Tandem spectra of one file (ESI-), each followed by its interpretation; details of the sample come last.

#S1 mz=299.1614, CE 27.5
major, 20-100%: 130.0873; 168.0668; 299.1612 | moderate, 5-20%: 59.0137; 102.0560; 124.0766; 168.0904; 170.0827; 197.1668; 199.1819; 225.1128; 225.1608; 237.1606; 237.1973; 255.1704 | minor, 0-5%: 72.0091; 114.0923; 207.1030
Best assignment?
Ion formula probably C14H23N2O5-. Class: Carboxylic acids and derivatives.
Peak assignments: m/z 59.0137 C2H3O2-; m/z 102.0560 C4H8NO2-; m/z 124.0766 C7H10NO-; m/z 130.0873 C6H12NO2-; m/z 168.0668 C8H10NO3-; m/z 170.0827 C8H12NO3-; m/z 197.1668 C11H21N2O-; m/z 199.1819 C11H23N2O- (loss of C3O4); m/z 207.1030 C12H15O3- (loss of C2H8N2O2); m/z 225.1128 C12H17O4- (loss of C2H6N2O); m/z 225.1608 C12H21N2O2- (loss of C2H2O3); m/z 237.1606 C13H21N2O2- (loss of CH2O3); m/z 299.1612 C14H23N2O5- precursor

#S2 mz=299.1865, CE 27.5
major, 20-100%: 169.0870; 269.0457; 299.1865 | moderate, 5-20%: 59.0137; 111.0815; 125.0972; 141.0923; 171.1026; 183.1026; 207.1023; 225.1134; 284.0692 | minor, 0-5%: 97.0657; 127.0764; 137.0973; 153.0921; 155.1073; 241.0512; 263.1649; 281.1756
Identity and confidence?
A weak lead: FA 16:2;O3, C16H28O5, [M-H]-.
Peak assignments: m/z 59.0137 C2H3O2-; m/z 97.0657 C6H9O-; m/z 111.0815 C7H11O-; m/z 125.0972 C8H13O-; m/z 127.0764 C7H11O2-; m/z 141.0923 C8H13O2-; m/z 153.0921 C9H13O2-; m/z 169.0870 C9H13O3-; m/z 171.1026 C9H15O3-; m/z 183.1026 C10H15O3-; m/z 225.1134 C12H17O4- (loss of C4H10O); m/z 263.1649 C16H23O3- (loss of 2 H2O); m/z 281.1756 C16H25O4- (loss of H2O); m/z 299.1865 C16H27O5- precursor

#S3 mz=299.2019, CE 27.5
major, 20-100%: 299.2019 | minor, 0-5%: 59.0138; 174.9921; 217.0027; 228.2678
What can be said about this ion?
Ion formula probably C20H27O2-.

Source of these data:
Organism listed for the study: Astragalus membranaceus
Acquired on: Q Exactive
Study: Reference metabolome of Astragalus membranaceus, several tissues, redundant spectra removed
